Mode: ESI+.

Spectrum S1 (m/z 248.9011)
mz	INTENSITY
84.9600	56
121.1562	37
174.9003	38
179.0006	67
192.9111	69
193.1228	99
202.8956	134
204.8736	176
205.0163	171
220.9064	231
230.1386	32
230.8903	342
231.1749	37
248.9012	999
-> Reads as inorganic or metal-containing ion. Estimated probability 0.80. CE 20.

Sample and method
Species named by the depositors: Homo sapiens
Project: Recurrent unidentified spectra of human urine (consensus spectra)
